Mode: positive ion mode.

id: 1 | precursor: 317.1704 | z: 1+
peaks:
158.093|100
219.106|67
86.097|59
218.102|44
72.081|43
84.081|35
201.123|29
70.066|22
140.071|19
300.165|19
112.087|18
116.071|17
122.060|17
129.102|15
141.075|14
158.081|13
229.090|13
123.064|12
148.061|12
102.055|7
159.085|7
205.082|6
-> Low-mass fragments fit 158.093 C6H12N3O2+, 86.097 C5H12N+, 84.081 C5H10N+. Possible markers: 86.097 (leucine or isoleucine immonium), 84.081 (lysine or pipecolate immonium). Retention 303 s.

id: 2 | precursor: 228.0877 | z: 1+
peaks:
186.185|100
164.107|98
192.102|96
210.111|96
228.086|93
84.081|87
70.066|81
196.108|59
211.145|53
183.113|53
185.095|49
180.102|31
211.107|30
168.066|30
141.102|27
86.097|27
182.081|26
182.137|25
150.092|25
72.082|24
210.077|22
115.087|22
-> Neutral losses: H2O to 210.077. Low-mass fragments fit 168.066 C8H10NO3+, 86.097 C5H12N+, 84.081 C5H10N+. Possible markers: 86.097 (leucine or isoleucine immonium), 84.081 (lysine or pipecolate immonium). Retention 303 s.

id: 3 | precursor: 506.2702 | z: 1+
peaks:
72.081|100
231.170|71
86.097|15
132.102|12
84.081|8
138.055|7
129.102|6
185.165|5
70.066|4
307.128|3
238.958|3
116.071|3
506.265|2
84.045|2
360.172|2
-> Fragment formulas: 231.170 C11H23N2O3+, 72.081 C4H10N+. Ion formula probably C22H40N3O10+. Retention 306 s.

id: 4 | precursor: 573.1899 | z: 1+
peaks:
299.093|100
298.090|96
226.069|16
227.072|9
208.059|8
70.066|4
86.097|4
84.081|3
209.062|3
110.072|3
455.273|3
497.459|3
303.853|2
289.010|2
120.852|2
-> Ion C22H34N2NaO14+, likely [2M+Na]+ of C11H17NO7; structure open. This ion alone may not settle the call. Retention 308 s.

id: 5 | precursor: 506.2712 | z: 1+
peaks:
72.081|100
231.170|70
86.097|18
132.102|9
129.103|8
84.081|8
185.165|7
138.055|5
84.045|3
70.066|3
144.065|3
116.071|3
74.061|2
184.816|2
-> Main product ions: 231.170 C11H23N2O3+, 132.102 C6H14NO2+, 86.097 C5H12N+, 72.081 C4H10N+. Ion formula probably C22H40N3O10+. Retention 309 s.

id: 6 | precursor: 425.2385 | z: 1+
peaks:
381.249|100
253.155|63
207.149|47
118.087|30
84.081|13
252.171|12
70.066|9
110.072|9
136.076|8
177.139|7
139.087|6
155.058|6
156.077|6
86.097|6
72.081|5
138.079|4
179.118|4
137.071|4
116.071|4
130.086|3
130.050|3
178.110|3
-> Neutral losses: CO2 to 381.249. Low-mass fragments fit 118.087 C5H12NO2+, 110.072 C5H8N3+, 84.081 C5H10N+. Retention 315 s.

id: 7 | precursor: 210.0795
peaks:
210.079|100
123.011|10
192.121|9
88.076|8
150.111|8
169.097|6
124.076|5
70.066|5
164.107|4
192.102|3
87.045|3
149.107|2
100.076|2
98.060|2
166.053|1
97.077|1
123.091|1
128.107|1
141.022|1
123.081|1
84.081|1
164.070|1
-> Main product ions: 124.076 C7H10NO+, 123.011 C3H7O3S+, 88.076 C4H10NO+. [M+H]+ of C7H15NO4S, probably 3[N-Morpholino]propane sulfonic acid, O=S(=O)(O)CCCN1CCOCC1. Retention 318 s.
Candidates for C7H15NO4S [M+H]+, with the chance of each: 3[N-Morpholino]propane sulfonic acid, O=S(=O)(O)CCCN1CCOCC1 (0.88) | other (0.12)

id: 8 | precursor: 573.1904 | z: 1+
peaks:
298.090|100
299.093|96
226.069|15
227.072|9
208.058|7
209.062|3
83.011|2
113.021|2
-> Ion C22H34N2NaO14+, likely [2M+Na]+ of C11H17NO7; structure open. This ion alone may not settle the call. Retention 321 s.

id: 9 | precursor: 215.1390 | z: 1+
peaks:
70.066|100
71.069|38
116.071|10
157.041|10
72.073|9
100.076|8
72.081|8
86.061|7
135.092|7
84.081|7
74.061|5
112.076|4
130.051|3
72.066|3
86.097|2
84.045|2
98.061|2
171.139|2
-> Fragments: 116.071 C5H10NO2+, 100.076 C5H10NO+, 70.066 C4H8N+. Ion C10H19N2O3+, likely [M+H]+ of C10H18N2O3; structure open. Retention 337 s.

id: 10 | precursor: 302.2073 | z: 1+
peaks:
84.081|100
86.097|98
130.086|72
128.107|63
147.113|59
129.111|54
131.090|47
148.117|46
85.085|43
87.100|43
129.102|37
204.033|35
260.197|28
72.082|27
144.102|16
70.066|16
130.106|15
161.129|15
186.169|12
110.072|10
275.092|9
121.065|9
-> Neutral losses: C2H2O to 260.197. Fragment formulas: 86.097 C5H12N+, 84.081 C5H10N+. Ion C14H28N3O4+, likely [M+H]+ of C14H27N3O4; structure open. Likely class: Carboxylic acids and derivatives. Retention 343 s.
Candidates for C14H27N3O4 [M+H]+, with the chance of each: CC(=O)NC(CC(C)C)C(=O)NC(CCCCN)C(=O)O (0.10) | CCC(C)C(NC(C)=O)C(=O)NC(CCCCN)C(=O)O (in silico) (0.05) | other (0.85)

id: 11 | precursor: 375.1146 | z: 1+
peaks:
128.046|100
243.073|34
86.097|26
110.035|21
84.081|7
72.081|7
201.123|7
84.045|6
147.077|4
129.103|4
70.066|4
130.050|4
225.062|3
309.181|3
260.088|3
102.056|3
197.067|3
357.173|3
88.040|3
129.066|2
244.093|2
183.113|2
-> Neutral losses: C5H8O4 to 243.073. Fragment formulas: 243.073 C8H11N4O5+, 128.046 C4H6N3O2+, 110.035 C4H4N3O+, 86.097 C5H12N+, 84.081 C5H10N+, 72.081 C4H10N+. [M+H]+ of C13H18N4O9; best candidate, uncertain: Nc1c(C(=O)NC(CC(=O)O)C(=O)O)ncn1C1OC(CO)C(O)C1O. Retention 343 s.
Candidates for C13H18N4O9 [M+H]+, with the chance of each: Nc1c(C(=O)NC(CC(=O)O)C(=O)O)ncn1C1OC(CO)C(O)C1O (0.63) | other (0.37)

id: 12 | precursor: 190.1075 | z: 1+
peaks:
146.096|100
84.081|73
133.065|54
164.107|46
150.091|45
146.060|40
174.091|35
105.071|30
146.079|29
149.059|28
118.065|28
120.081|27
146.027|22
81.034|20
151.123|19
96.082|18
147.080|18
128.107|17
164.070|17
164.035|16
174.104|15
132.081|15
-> Fragments: 118.065 C8H8N+, 96.082 C6H10N+, 84.081 C5H10N+, 81.034 C5H5O+. Ion formula probably C8H16NO4+. Some main peaks are unassigned, so the spectrum may be mixed. Retention 345 s.

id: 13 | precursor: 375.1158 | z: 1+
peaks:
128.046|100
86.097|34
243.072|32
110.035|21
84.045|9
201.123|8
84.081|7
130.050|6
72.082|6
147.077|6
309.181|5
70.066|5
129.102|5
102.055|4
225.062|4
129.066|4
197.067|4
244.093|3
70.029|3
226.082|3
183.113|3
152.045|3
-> Peaks explained: 128.046 C4H6N3O2+, 110.035 C4H4N3O+, 86.097 C5H12N+, 84.045 C4H6NO+. [M+H]+ of C13H18N4O9; best candidate, uncertain: Nc1c(C(=O)NC(CC(=O)O)C(=O)O)ncn1C1OC(CO)C(O)C1O. Retention 347 s.
Candidates for C13H18N4O9 [M+H]+, with the chance of each: Nc1c(C(=O)NC(CC(=O)O)C(=O)O)ncn1C1OC(CO)C(O)C1O (0.63) | other (0.37)

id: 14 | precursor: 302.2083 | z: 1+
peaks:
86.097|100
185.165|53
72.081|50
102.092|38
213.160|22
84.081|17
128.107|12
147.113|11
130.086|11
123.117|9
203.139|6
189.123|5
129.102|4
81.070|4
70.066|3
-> Assigned ions: 185.165 C10H21N2O+, 86.097 C5H12N+, 72.081 C4H10N+. Ion formula probably C14H28N3O4+. Retention 350 s.
Candidates for C14H27N3O4 [M+H]+, with the chance of each: Leu-Val-Ala, CC(C)CC(N)C(=O)NC(C(=O)NC(C)C(=O)O)C(C)C (0.09) | Leu-Ala-Val, CC(C)CC(N)C(=O)NC(C)C(=O)NC(C(=O)O)C(C)C (0.08) | Ile-Val-Ala, CCC(C)C(N)C(=O)NC(C(=O)NC(C)C(=O)O)C(C)C (0.06) | Val-Leu-Ala, CC(C)CC(NC(=O)C(N)C(C)C)C(=O)NC(C)C(=O)O (0.06) | Val-Ile-Ala, CCC(C)C(NC(=O)C(N)C(C)C)C(=O)NC(C)C(=O)O (0.06) | other (0.65)

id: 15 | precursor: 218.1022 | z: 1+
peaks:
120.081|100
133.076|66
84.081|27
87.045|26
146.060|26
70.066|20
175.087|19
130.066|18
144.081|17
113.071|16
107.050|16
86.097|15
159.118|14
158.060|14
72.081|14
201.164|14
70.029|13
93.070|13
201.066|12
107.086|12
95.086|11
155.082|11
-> Main product ions: 146.060 C9H8NO+, 120.081 C8H10N+, 107.050 C7H7O+, 87.045 C4H7O2+, 84.081 C5H10N+, 70.066 C4H8N+. Ion C9H16NO5+, likely [M+H]+ of C9H15NO5; structure open. Retention 353 s.

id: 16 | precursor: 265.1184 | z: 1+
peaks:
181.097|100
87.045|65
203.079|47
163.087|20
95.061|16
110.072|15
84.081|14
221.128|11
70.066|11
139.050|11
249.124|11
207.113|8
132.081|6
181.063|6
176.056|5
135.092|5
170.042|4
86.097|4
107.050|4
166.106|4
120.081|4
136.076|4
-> Neutral losses: CO2 to 221.128. Tentatively CC(O)C1NC(=O)C(Cc2ccc(O)cc2)NC1=O or a related isomer (C13H16N2O4, [M+H]+). Likely class: Carboxylic acids and derivatives. This scan alone may not settle the call. Retention 355 s.
Candidates for C13H16N2O4 [M+H]+, with the chance of each: CC(O)C1NC(=O)C(Cc2ccc(O)cc2)NC1=O (0.39) | other (0.61)

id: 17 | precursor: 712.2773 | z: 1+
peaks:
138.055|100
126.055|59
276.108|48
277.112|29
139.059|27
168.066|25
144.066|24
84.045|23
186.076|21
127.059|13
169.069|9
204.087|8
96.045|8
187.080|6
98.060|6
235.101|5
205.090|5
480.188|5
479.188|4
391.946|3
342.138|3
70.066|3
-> Low-mass fragments fit 168.066 C8H10NO3+, 138.055 C7H8NO2+, 126.055 C6H8NO2+. Retention 356 s.

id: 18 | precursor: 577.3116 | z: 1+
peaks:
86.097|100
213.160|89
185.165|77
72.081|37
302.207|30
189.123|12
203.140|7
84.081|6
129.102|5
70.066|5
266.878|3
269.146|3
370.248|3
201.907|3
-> Low-mass fragments fit 129.102 C6H13N2O+, 86.097 C5H12N+, 84.081 C5H10N+. Possible markers: 86.097 (leucine or isoleucine immonium). Retention 357 s.

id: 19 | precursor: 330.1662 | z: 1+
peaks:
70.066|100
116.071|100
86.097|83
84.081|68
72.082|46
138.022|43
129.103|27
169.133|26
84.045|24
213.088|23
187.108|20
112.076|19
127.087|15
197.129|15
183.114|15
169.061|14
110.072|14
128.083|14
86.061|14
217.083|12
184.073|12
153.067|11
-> Neutral losses: C8H13NO5 to 127.087. Fragments: 116.071 C5H10NO2+, 86.097 C5H12N+, 70.066 C4H8N+. Ion formula probably C14H24N3O6+. Retention 358 s.
Candidates for C14H23N3O6 [M+H]+, with the chance of each: Asp-Val-Pro, CC(C)C(NC(=O)C(N)CC(=O)O)C(=O)N1CCCC1C(=O)O (0.09) | CC(C)CC(N)C(=O)NC(C(=O)O)C(=O)N1CCCC1C(=O)O (in silico) (0.05) | other (0.86)

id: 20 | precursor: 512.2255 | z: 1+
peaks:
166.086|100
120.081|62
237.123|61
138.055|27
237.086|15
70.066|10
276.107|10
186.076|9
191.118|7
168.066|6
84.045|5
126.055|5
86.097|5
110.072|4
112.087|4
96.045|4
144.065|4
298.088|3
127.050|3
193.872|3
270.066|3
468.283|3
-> Low-mass fragments fit 168.066 C8H10NO3+, 138.055 C7H8NO2+, 120.081 C8H10N+. Possible markers: 120.081 (phenylalanine immonium). Retention 359 s.

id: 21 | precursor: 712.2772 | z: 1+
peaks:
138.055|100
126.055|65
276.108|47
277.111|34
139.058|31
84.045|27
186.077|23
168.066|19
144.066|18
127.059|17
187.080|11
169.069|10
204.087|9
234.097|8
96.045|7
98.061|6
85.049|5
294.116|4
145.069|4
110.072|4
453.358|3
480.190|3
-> Low-mass fragments fit 168.066 C8H10NO3+, 138.055 C7H8NO2+, 126.055 C6H8NO2+. Retention 359 s.

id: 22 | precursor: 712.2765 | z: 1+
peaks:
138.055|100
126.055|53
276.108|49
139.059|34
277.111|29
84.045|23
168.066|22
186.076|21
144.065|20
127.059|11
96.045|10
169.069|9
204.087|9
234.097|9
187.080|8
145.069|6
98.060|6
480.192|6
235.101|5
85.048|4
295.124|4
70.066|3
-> Low-mass fragments fit 138.055 C7H8NO2+, 126.055 C6H8NO2+, 84.045 C4H6NO+. Possible markers: 84.045 (glutamate or glutamine fragment). Retention 361 s.

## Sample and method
Source: Streptomyces cattleya
MS platform: Q Exactive
Sample metadata: extract: methanol; genotype: wild type; medium: R5A
Dataset: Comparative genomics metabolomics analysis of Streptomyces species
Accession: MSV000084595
